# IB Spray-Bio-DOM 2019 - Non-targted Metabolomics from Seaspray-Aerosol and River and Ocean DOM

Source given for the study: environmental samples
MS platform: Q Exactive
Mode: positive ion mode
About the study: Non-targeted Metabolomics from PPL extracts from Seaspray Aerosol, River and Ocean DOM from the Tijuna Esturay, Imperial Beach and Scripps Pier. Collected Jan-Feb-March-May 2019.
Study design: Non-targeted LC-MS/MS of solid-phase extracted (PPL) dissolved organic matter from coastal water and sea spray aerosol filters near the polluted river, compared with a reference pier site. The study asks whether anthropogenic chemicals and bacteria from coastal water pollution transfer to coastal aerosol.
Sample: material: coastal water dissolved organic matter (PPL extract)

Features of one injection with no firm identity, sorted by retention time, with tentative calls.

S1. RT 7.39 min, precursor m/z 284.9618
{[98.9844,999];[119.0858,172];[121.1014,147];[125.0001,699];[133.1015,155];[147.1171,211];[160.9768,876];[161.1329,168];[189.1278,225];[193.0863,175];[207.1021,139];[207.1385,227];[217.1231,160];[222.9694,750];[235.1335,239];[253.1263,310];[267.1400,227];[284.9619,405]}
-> [M+H]+ of C6H12Cl3O4P; a weak lead is Tris(2-chloroethyl) phosphate, O=P(OCCCl)(OCCCl)OCCCl or something close to it.

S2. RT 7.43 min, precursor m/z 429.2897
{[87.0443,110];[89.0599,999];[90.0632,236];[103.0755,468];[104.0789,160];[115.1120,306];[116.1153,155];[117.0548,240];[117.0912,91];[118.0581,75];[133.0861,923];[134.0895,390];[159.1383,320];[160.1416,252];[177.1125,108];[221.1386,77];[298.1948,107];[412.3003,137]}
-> Likely formula C19H38O9 ([M+NH4]+, ion C19H42NO9+). Class: Carboxylic acids and derivatives. The selected precursor is its M+1 isotope peak. Confidence 0.87.

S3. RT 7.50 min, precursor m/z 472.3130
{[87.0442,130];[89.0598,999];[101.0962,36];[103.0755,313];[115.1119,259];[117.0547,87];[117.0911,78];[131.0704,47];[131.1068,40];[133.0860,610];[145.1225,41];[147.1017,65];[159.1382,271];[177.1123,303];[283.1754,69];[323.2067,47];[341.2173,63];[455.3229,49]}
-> Best ion formula, uncertain: C21H46NO10+. This ion alone may not settle the call. Confidence 0.69.
Peak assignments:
  87.0442 = C4H7O2+
  89.0598 = C4H9O2+
  103.0755 = C5H11O2+
  115.1119 = C7H15O+
  117.0547 = C5H9O3+
  117.0911 = C6H13O2+
  131.0704 = C6H11O3+
  145.1225 = C8H17O2+
  147.1017 = C7H15O3+
  159.1382 = C9H19O2+
  177.1123 = C8H17O4+
  283.1754 = C12H27O7+
  323.2067 = C15H31O7+
  341.2173 = C15H33O8+

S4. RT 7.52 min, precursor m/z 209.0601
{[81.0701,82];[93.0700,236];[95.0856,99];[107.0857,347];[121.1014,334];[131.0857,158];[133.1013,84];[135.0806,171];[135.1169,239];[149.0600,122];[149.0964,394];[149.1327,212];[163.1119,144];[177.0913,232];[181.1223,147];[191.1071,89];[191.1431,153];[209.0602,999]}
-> Best ion formula, uncertain: C14H9O2+. Much of the strong signal is not assigned to this ion.

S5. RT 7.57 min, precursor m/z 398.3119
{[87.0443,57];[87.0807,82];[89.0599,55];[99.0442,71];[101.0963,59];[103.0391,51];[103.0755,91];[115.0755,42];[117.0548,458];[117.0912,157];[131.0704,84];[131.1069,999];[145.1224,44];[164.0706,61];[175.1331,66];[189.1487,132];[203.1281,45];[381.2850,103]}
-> Likely formula C19H40O7 ([M+NH4]+, ion C19H44NO7+). Confidence 0.85.
Peak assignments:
  87.0443 = C4H7O2+
  87.0807 = C5H11O+
  89.0599 = C4H9O2+
  99.0442 = C5H7O2+
  101.0963 = C6H13O+
  103.0391 = C4H7O3+
  103.0755 = C5H11O2+
  115.0755 = C6H11O2+
  117.0548 = C5H9O3+
  117.0912 = C6H13O2+
  131.0704 = C6H11O3+
  131.1069 = C7H15O2+
  145.1224 = C8H17O2+
  175.1331 = C9H19O3+
  189.1487 = C10H21O3+
  203.1281 = C10H19O4+
  381.2850 = C19H41O7+ (NH3 lost)
Candidates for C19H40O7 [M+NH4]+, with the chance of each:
  CCCCOCCOCCOCCOCCOCCOCCOCCC 24%
  something else 76%

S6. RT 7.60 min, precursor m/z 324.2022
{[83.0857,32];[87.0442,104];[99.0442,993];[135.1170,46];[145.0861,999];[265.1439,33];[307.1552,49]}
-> Likely formula C14H26O7 ([M+NH4]+, ion C14H30NO7+). Confidence 0.85.
Peak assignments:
  87.0442 = C4H7O2+
  99.0442 = C5H7O2+
  135.1170 = C10H15+
  145.0861 = C7H13O3+

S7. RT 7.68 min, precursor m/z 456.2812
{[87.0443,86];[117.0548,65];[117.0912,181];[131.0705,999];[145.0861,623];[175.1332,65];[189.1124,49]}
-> Likely formula C20H38O10 ([M+NH4]+, ion C20H42NO10+). Confidence 0.77.
Peak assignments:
  87.0443 = C4H7O2+
  117.0548 = C5H9O3+
  117.0912 = C6H13O2+
  131.0705 = C6H11O3+
  145.0861 = C7H13O3+
  175.1332 = C9H19O3+
  189.1124 = C9H17O4+

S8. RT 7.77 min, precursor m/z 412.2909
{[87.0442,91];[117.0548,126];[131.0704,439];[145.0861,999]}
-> Likely formula C19H38O8 ([M+NH4]+, ion C19H42NO8+). Confidence 0.83.
Peak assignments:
  87.0442 = C4H7O2+
  117.0548 = C5H9O3+
  131.0704 = C6H11O3+
  145.0861 = C7H13O3+
Candidates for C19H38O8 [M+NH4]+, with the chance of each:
  CCCCOCCOCCOCCOCCOCCOCCC(=O)OCC 46%
  CCC(C)COCCOCCOCCOCCOCCOCCC(=O)OC 4%
  something else 50%

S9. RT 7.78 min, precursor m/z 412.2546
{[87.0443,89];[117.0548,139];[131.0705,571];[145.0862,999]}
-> Likely formula C18H34O9 ([M+NH4]+, ion C18H38NO9+). Confidence 0.87.
Peak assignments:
  87.0443 = C4H7O2+
  117.0548 = C5H9O3+
  131.0705 = C6H11O3+
  145.0862 = C7H13O3+

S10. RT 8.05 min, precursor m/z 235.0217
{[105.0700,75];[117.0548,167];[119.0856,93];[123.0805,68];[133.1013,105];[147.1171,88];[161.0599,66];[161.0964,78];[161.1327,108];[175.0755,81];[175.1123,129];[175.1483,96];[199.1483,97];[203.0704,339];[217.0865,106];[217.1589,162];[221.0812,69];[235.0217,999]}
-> Unknown.

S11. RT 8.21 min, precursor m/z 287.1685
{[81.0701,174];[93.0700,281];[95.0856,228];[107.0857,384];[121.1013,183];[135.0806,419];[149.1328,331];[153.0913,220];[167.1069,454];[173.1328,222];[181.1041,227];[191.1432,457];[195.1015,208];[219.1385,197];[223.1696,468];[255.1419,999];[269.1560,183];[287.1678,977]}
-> Ranked ion formulas (unconfirmed): C15H27O3S+ 0.59. If C15H27O3S+: fragment formulas: 255.1419 C14H23O2S+, 223.1696 C14H23O2+, 219.1385 C14H19O2+, 195.1015 C11H15O3+, 191.1432 C13H19O+, 181.1041 C11H17S+, 173.1328 C13H17+, 167.1069 C10H15O2+, 153.0913 C9H13O2+, 149.1328 C11H17+, 135.0806 C9H11O+, 121.1013 C9H13+, 107.0857 C8H11+, 95.0856 C7H11+, 93.0700 C7H9+, 81.0701 C6H9+. Precursor loses CH4O to 255.1419.

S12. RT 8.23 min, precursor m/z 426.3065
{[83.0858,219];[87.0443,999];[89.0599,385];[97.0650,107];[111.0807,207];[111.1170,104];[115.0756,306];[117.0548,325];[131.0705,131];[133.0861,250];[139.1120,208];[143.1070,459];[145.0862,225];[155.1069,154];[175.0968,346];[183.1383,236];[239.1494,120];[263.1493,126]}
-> Best ion formula, uncertain: C20H44NO8+. Confidence 0.56.
Peak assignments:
  83.0858 = C6H11+
  87.0443 = C4H7O2+
  89.0599 = C4H9O2+
  97.0650 = C6H9O+
  111.0807 = C7H11O+
  111.1170 = C8H15+
  115.0756 = C6H11O2+
  117.0548 = C5H9O3+
  131.0705 = C6H11O3+
  139.1120 = C9H15O+
  143.1070 = C8H15O2+
  145.0862 = C7H13O3+
  155.1069 = C9H15O2+
  175.0968 = C8H15O4+
  183.1383 = C11H19O2+
  239.1494 = C10H23O6+

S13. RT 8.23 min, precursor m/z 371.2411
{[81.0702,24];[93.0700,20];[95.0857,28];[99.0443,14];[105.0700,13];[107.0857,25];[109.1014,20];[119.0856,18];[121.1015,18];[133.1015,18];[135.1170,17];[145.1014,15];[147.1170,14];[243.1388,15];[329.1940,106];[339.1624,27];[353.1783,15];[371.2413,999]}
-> Likely formula C18H36O6 ([M+Na]+, ion C18H36NaO6+). This ion alone may not settle the call. Confidence 0.90.
Peak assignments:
  81.0702 = C6H9+
  93.0700 = C7H9+
  95.0857 = C7H11+
  99.0443 = C5H7O2+
  105.0700 = C8H9+
  107.0857 = C8H11+
  109.1014 = C8H13+
  119.0856 = C9H11+
  121.1015 = C9H13+
  135.1170 = C10H15+
  145.1014 = C11H13+
  147.1170 = C11H15+
  329.1940 = C15H30NaO6+ (C3H6 lost)
  371.2413 = C18H36NaO6+ (precursor)

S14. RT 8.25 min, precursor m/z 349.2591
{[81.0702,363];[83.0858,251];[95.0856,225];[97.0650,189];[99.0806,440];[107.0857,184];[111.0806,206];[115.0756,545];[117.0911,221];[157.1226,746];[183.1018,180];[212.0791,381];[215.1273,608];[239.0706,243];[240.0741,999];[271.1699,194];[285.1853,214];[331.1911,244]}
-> Best ion formula, uncertain: C18H37O6+. This scan alone may not settle the call. Confidence 0.73.
Peak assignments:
  81.0702 = C6H9+
  83.0858 = C6H11+
  95.0856 = C7H11+
  97.0650 = C6H9O+
  99.0806 = C6H11O+
  107.0857 = C8H11+
  111.0806 = C7H11O+
  115.0756 = C6H11O2+
  117.0911 = C6H13O2+
  157.1226 = C9H17O2+
  183.1018 = C10H15O3+

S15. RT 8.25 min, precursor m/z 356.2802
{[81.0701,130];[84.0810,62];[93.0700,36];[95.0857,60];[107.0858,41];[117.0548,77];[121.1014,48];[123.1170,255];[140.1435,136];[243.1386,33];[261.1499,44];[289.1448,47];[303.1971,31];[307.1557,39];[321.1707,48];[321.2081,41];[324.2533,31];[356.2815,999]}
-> Best ion formula, uncertain: C20H38NO4+. Confidence 0.88.
Peak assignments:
  81.0701 = C6H9+
  84.0810 = C5H10N+
  93.0700 = C7H9+
  95.0857 = C7H11+
  107.0858 = C8H11+
  117.0548 = C5H9O3+
  121.1014 = C9H13+
  123.1170 = C9H15+
  140.1435 = C9H18N+
  324.2533 = C19H34NO3+ (CH4O lost)
  356.2815 = C20H38NO4+ (precursor)

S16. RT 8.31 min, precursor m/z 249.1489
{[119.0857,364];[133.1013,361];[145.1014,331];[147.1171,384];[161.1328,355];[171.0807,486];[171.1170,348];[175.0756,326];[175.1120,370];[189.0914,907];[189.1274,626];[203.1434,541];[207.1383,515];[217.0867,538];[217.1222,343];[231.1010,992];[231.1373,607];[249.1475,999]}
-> The ion is C15H21O3+. Confidence 1.00.
Peak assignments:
  119.0857 = C9H11+
  145.1014 = C11H13+
  147.1171 = C11H15+
  161.1328 = C12H17+ (C3H4O3 lost)
  171.0807 = C12H11O+ (C3H10O2 lost)
  171.1170 = C13H15+ (C2H6O3 lost)
  175.0756 = C11H11O2+ (C4H10O lost)
  175.1120 = C12H15O+ (C3H6O2 lost)
  189.0914 = C12H13O2+ (C3H8O lost)
  189.1274 = C13H17O+ (C2H4O2 lost)
  203.1434 = C14H19O+ (CH2O2 lost)
  207.1383 = C13H19O2+ (C2H2O lost)
  217.1222 = C14H17O2+ (CH4O lost)
  231.1373 = C15H19O2+ (H2O lost)
  249.1475 = C15H21O3+ (precursor)
Candidates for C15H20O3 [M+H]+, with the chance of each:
  Terrecyclic Acid, C=C1C(=O)CC2C3CCC(C(=O)O)C12CC3(C)C 6%
  parthenolide, C=C1C(=O)OC2C1CCC(C)=CCCC1(C)OC21 4%
  something else 90%

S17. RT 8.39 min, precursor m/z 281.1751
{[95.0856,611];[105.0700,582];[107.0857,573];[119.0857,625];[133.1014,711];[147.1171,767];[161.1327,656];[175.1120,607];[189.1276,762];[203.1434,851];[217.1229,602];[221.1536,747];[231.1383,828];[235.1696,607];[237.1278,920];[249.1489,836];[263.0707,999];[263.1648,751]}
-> Likely formula C16H24O4 ([M+H]+, ion C16H25O4+). Confidence 0.78.
Peak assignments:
  95.0856 = C7H11+
  105.0700 = C8H9+
  107.0857 = C8H11+
  119.0857 = C9H11+
  147.1171 = C11H15+
  161.1327 = C12H17+
  175.1120 = C12H15O+
  189.1276 = C13H17O+ (C3H8O3 lost)
  203.1434 = C14H19O+ (C2H6O3 lost)
  217.1229 = C14H17O2+ (C2H8O2 lost)
  221.1536 = C14H21O2+ (C2H4O2 lost)
  231.1383 = C15H19O2+ (CH6O2 lost)
  235.1696 = C15H23O2+ (CH2O2 lost)
  249.1489 = C15H21O3+ (CH4O lost)
  263.1648 = C16H23O3+ (H2O lost)

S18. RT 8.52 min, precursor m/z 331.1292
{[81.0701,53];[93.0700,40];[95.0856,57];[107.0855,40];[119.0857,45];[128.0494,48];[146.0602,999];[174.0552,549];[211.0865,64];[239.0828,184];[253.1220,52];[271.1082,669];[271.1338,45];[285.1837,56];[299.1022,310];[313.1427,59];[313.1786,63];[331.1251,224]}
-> [M+H]+ of C17H18N2O5; best candidate, uncertain: dimethyl (2S)-2-(quinoline-2-carbonylamino)pentanedioate, COC(=O)CCC(NC(=O)c1ccc2ccccc2n1)C(=O)OC. Class: Carboxylic acids and derivatives. Confidence 0.53.
Peak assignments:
  81.0701 = C6H9+
  93.0700 = C7H9+
  95.0856 = C7H11+
  119.0857 = C9H11+
  128.0494 = C9H6N+
  146.0602 = C9H8NO+
  174.0552 = C10H8NO2+
  211.0865 = C13H11N2O+
  239.0828 = C14H11N2O2+ (C3H8O3 lost)
  271.1082 = C15H15N2O3+ (C2H4O2 lost)
  299.1022 = C16H15N2O4+ (CH4O lost)
Candidates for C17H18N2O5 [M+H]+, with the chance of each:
  dimethyl (2S)-2-(quinoline-2-carbonylamino)pentanedioate, COC(=O)CCC(NC(=O)c1ccc2ccccc2n1)C(=O)OC 53%
  something else 47%

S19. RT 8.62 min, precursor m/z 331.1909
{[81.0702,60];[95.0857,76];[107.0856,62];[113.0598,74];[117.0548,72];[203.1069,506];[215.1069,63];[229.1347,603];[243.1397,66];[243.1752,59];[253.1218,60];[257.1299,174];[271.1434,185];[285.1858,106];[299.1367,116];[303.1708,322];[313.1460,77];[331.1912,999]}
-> Best ion formula, uncertain: C20H27O4+.

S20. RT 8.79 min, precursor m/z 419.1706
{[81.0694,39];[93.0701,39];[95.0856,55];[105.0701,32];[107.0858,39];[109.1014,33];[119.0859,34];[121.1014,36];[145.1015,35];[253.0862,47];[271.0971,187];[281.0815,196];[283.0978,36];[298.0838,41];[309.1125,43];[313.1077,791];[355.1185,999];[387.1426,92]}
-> Likely formula C22H26O8 ([M+H]+, ion C22H27O8+). Confidence 0.82.
Peak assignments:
  95.0856 = C7H11+
  253.0862 = C16H13O3+
  271.0971 = C16H15O4+
  309.1125 = C19H17O4+
  313.1077 = C18H17O5+
  355.1185 = C20H19O6+ (C2H8O2 lost)

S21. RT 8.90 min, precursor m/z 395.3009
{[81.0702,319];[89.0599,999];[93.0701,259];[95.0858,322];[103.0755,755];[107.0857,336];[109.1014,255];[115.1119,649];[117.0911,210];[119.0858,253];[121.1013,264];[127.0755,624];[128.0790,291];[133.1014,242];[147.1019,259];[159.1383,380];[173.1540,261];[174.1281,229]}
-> Likely formula C20H42O7 ([M+H]+, ion C20H43O7+). Class: Organooxygen compounds. This scan alone may not settle the call. Confidence 0.87.
Peak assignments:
  81.0702 = C6H9+
  89.0599 = C4H9O2+
  93.0701 = C7H9+
  95.0858 = C7H11+
  103.0755 = C5H11O2+
  107.0857 = C8H11+
  109.1014 = C8H13+
  115.1119 = C7H15O+
  117.0911 = C6H13O2+
  119.0858 = C9H11+
  121.1013 = C9H13+
  127.0755 = C7H11O2+
  147.1019 = C7H15O3+
  159.1383 = C9H19O2+
  173.1540 = C10H21O2+

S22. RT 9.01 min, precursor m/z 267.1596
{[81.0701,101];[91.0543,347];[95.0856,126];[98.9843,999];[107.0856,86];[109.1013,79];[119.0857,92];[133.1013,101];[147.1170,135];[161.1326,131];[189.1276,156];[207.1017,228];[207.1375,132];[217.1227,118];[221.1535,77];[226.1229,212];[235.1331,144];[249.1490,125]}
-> The ion is C15H23O4+. Confidence 1.00.
Peak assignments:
  81.0701 = C6H9+
  91.0543 = C7H7+
  95.0856 = C7H11+
  107.0856 = C8H11+
  109.1013 = C8H13+
  119.0857 = C9H11+
  147.1170 = C11H15+
  161.1326 = C12H17+
  189.1276 = C13H17O+ (C2H6O3 lost)
  207.1017 = C12H15O3+ (C3H8O lost)
  207.1375 = C13H19O2+ (C2H4O2 lost)
  217.1227 = C14H17O2+ (CH6O2 lost)
  221.1535 = C14H21O2+ (CH2O2 lost)
  235.1331 = C14H19O3+ (CH4O lost)
  249.1490 = C15H21O3+ (H2O lost)

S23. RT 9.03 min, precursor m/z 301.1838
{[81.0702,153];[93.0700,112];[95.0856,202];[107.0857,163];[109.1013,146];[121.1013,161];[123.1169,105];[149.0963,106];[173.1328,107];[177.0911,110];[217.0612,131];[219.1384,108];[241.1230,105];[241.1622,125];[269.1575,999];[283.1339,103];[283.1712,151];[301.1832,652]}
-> Ranked ion formulas (unconfirmed): C16H29O3S+ 0.81. If C16H29O3S+: peaks explained: 269.1575 C15H25O2S+, 241.1622 C14H25OS+, 219.1384 C14H19O2+, 173.1328 C13H17+, 149.0963 C10H13O+, 123.1169 C9H15+, 121.1013 C9H13+, 109.1013 C8H13+, 107.0857 C8H11+, 95.0856 C7H11+, 93.0700 C7H9+, 81.0702 C6H9+. Precursor loses CH4O to 269.1575, C2H4O2 to 241.1622.

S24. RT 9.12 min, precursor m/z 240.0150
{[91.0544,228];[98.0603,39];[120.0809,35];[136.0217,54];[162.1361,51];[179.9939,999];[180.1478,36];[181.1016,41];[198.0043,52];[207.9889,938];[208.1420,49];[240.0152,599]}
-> Likely methyl 2-(1,3-benzothiazol-2-ylsulfanyl)acetate, COC(=O)CSc1nc2ccccc2s1 (C10H9NO2S2, [M+H]+). Class: Benzothiazoles. Confidence 0.77.
Peak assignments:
  91.0544 = C7H7+
  136.0217 = C7H6NS+ (piece *c1nc2ccccc2s1)
  179.9939 = C8H6NS2+ (piece *CSc1nc2ccccc2s1)
  198.0043 = C8H8NOS2+ (C2H2O lost)
  207.9889 = C9H6NOS2+ (CH4O lost)
  240.0152 = C10H10NO2S2+ (precursor)
Candidates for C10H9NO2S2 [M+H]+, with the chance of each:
  methyl 2-(1,3-benzothiazol-2-ylsulfanyl)acetate, COC(=O)CSc1nc2ccccc2s1 77%
  something else 23%

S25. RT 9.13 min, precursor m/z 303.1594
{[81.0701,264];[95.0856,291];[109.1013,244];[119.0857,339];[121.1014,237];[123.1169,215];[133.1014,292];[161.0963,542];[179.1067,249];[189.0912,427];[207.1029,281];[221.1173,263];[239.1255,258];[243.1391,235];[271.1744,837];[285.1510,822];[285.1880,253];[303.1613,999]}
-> The ion is C18H23O4+. Confidence 0.99.
Peak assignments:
  81.0701 = C6H9+
  95.0856 = C7H11+
  109.1013 = C8H13+
  119.0857 = C9H11+
  121.1014 = C9H13+
  123.1169 = C9H15+
  161.0963 = C11H13O+
  179.1067 = C11H15O2+
  189.0912 = C12H13O2+
  207.1029 = C12H15O3+ (C6H8O lost)
  221.1173 = C13H17O3+ (C5H6O lost)
  243.1391 = C16H19O2+ (C2H4O2 lost)
  303.1613 = C18H23O4+ (precursor)
